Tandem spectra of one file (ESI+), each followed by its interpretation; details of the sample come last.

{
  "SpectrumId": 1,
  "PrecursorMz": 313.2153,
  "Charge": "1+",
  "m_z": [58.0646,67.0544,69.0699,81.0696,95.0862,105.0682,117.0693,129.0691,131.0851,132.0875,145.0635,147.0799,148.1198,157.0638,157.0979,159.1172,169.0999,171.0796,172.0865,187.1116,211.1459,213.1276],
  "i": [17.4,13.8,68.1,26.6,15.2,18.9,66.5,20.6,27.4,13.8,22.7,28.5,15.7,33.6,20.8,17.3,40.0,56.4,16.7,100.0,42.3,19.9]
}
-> C21H29O2+; most likely C21H28O2 as [M+H]+. No structure assigned. Class: Prenol lipids. Retention time: 368 s.

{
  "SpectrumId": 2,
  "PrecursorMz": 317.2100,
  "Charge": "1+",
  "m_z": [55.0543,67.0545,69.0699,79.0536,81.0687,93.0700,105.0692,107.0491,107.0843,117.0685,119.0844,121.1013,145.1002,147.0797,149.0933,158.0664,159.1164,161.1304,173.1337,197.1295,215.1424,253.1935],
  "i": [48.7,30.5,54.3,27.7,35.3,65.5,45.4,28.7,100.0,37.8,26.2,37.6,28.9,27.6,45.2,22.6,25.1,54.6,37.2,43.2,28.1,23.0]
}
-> C20H29O3+; most likely C20H28O3 as [M+H]+. No structure assigned. Retention time: 354 s.
Ranked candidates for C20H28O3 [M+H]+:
C=CC1(C)CC2CCC3C(C)(C(=O)O)CCCC3(C)C2=CC1=O: 31%
none of these: 69%

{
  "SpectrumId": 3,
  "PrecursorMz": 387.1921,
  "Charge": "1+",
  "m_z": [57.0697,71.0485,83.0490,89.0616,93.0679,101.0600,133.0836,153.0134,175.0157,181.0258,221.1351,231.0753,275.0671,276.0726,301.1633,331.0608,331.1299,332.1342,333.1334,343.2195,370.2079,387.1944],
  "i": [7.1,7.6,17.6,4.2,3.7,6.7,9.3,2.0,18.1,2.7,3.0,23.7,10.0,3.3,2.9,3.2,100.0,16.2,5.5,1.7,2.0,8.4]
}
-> Best ion formula, uncertain: C21H27N2O5+. A better scan would help confirm this. Retention time: 296 s.

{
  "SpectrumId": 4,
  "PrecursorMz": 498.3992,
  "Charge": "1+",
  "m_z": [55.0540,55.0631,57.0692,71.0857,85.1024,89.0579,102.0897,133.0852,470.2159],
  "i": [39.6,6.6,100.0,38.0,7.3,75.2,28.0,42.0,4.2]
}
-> [M+NH4]+ of C25H52O8; a weak lead is CCCCCCCCCCCOCCOCCOCCOCCOCCOCCOCCO or something close to it. Class: Organooxygen compounds. Retention time: 396 s.
Ranked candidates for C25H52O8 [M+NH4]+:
CCCCCCCCCCCOCCOCCOCCOCCOCCOCCOCCO: 53%
none of these: 47%

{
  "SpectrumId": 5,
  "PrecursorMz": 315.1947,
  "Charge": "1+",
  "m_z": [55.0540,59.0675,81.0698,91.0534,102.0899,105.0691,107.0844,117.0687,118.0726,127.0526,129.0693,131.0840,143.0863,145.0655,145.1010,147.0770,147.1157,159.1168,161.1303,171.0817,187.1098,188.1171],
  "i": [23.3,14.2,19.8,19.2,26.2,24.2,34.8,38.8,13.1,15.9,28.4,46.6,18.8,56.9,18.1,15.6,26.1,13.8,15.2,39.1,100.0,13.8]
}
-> [M+H]+ of C20H26O3; best candidate, uncertain: CC(C)c1ccc2c(c1)C(=O)CC1C(C)(C(=O)O)CCCC21C. Retention time: 376 s.

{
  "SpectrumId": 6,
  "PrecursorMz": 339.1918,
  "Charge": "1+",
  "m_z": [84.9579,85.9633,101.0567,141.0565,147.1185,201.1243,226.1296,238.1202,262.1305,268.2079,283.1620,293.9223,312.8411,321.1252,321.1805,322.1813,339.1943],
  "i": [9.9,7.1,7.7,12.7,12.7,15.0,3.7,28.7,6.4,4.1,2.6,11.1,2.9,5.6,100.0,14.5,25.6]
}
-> Best ion formula, uncertain: C20H28NaO3+. A better scan would help confirm this. Retention time: 338 s.
Ranked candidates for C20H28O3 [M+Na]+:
CC(C)(O)c1ccc2c(c1)CCC1C(C)(C(=O)O)CCCC21C: 28%
CC(C)c1ccc2c(c1)C(O)CC1C(C)(C(=O)O)CCCC21C: 3%
none of these: 69%

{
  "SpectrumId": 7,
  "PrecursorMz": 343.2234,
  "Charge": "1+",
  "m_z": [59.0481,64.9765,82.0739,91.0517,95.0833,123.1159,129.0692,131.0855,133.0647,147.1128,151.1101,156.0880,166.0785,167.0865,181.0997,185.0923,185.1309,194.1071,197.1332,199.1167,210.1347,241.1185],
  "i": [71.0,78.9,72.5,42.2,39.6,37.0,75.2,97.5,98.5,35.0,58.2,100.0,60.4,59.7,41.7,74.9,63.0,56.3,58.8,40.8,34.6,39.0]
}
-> Best ion formula, uncertain: C20H32NaO3+. Retention time: 412 s.

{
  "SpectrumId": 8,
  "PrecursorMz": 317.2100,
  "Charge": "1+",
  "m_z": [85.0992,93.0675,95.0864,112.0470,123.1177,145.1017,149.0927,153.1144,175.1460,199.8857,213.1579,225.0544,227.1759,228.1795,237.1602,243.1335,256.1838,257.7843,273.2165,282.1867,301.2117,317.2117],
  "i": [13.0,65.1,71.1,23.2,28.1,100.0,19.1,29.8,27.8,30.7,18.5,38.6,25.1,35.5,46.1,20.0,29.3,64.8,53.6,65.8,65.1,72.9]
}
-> Ion formula C20H29O3+; adduct and structure open. A better scan would help confirm this. Much of the strong signal is not assigned to this ion. Retention time: 291 s.

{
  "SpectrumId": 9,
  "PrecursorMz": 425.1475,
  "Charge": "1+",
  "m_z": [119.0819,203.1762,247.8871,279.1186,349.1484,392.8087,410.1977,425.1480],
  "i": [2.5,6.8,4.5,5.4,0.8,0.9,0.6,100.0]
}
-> Best ion formula, uncertain: C21H26KN2O5+. Another ion of the same compound would help confirm this. Retention time: 296 s.

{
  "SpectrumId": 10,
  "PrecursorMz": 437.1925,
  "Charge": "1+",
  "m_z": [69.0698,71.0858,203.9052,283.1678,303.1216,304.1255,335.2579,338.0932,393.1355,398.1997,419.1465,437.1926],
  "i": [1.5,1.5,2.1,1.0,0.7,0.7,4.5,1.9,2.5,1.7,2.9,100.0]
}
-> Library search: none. No confident formula. Low-mass fragments fit 71.0858 C5H11+, 69.0698 C5H9+. Retention time: 357 s.

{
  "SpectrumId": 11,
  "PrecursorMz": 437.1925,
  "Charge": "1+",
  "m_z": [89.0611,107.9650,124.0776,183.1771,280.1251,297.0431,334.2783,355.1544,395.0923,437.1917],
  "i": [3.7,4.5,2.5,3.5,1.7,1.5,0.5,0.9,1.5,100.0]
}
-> Best ion formula, uncertain: C24H30NaO6+. A better scan would help confirm this. Retention time: 320 s.

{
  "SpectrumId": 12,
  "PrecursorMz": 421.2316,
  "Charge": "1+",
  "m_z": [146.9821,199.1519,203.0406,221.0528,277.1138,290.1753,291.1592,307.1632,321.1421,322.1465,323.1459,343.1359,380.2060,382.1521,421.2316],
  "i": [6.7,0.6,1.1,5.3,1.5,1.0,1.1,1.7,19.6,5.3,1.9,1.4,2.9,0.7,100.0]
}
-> [M+Na]+ of C18H39O7P; best candidate, uncertain: Tri(butoxyethyl)phosphate, CCCCOCCOP(=O)(OCCOCCCC)OCCOCCCC. Class: Organic phosphoric acids and derivatives. A better scan would help confirm this. Retention time: 401 s.
Ranked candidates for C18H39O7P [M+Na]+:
Tri(butoxyethyl)phosphate, CCCCOCCOP(=O)(OCCOCCCC)OCCOCCCC: 57%
none of these: 43%

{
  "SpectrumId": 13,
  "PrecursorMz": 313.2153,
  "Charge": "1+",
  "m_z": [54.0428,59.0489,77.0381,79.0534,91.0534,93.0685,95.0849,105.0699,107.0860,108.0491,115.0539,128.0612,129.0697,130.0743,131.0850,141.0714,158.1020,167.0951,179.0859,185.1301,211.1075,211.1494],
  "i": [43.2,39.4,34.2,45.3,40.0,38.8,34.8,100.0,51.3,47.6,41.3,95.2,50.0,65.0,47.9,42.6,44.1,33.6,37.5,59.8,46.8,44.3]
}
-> Ion formula C21H29O2+; adduct and structure open. Retention time: 343 s.

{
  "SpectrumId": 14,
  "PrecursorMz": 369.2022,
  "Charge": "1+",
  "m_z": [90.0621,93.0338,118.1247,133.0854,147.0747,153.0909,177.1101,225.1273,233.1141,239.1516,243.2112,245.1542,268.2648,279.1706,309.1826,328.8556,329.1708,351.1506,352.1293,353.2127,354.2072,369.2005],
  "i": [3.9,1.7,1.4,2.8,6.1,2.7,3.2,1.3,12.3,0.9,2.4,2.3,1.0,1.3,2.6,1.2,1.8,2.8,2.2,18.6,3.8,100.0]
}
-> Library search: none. No confident formula. Mass differences fit C2H4O2 to 309.1826. Low-mass fragments fit 93.0338 C6H5O+. Retention time: 337 s.

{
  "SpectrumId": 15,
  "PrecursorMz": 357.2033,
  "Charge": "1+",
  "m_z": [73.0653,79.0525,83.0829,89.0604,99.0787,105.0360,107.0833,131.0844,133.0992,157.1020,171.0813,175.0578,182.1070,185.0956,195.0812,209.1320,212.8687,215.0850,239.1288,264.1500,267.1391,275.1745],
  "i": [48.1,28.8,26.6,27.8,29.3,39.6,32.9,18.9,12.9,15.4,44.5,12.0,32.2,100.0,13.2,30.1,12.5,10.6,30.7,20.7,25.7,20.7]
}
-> Best ion formula, uncertain: C20H30NaO4+. Retention time: 288 s.

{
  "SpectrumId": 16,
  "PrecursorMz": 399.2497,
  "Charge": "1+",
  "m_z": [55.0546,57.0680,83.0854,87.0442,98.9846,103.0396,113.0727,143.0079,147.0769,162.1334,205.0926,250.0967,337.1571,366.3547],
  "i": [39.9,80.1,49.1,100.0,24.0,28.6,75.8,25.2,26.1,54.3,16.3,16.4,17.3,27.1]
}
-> [M+H]+ of C18H39O7P; best candidate, uncertain: Tri(butoxyethyl)phosphate, CCCCOCCOP(=O)(OCCOCCCC)OCCOCCCC. Retention time: 397 s.

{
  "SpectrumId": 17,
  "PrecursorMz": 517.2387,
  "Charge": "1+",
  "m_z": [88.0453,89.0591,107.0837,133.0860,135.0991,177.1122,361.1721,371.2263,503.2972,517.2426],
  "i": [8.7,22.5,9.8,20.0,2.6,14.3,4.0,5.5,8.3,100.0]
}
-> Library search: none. No confident formula. Low-mass fragments fit 133.0860 C6H13O3+, 89.0591 C4H9O2+. Possible markers: 133.0860 (polyethylene glycol unit), 89.0591 (polyethylene glycol unit). Retention time: 390 s.

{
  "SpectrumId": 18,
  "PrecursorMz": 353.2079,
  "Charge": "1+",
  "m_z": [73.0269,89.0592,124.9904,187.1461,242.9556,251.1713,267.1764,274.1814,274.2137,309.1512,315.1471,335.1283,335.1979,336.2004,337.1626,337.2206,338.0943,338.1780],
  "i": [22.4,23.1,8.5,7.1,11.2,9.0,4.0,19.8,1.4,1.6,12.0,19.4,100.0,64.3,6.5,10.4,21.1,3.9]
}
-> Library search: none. No confident formula. Mass differences fit H2O to 335.1979. Low-mass fragments fit 89.0592 C4H9O2+. Possible markers: 89.0592 (polyethylene glycol unit). Retention time: 361 s.

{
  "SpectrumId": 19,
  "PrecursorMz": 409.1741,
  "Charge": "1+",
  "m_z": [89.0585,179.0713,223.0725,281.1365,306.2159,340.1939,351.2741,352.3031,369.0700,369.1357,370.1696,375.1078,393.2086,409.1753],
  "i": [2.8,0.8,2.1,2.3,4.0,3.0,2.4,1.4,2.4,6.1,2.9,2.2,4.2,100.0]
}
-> Best ion formula, uncertain: C19H31NaO6P+. Another ion of the same compound would help confirm this. Retention time: 301 s.

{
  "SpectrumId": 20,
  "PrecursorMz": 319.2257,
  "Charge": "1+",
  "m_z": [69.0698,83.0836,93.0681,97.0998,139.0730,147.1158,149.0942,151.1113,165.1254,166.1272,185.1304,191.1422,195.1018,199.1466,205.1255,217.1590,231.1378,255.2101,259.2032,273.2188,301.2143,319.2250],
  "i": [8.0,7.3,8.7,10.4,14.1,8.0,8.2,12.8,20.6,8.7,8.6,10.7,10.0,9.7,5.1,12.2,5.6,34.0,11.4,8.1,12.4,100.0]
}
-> C20H31O3+; most likely C20H30O3 as [M+H]+. No structure assigned. Retention time: 385 s.

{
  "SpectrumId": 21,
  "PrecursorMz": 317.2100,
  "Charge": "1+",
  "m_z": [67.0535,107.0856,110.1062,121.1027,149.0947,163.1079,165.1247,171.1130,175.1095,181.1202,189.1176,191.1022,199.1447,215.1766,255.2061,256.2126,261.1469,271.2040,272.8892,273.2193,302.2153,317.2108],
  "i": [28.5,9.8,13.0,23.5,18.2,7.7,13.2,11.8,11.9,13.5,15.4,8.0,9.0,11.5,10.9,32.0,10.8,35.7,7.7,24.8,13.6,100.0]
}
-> Best ion formula, uncertain: C20H29O3+. Retention time: 390 s.

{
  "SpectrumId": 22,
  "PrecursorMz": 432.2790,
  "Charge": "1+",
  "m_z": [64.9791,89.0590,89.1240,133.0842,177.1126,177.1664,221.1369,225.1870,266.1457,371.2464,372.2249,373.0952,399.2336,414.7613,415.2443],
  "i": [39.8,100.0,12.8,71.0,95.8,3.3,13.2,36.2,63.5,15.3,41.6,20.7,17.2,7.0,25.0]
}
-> Ion formula C18H42NO10+; adduct and structure open. A better scan would help confirm this. Retention time: 289 s.

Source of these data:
Species: Tolypocladium inflatum
Mass spectrometer: 6545 Q-TOF LC/MS
Preparation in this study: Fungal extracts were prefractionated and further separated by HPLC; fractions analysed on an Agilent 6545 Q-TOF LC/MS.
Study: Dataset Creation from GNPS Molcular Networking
Tags: fungi, peptaibols, peptaibiotics, tolypocladamide
MassIVE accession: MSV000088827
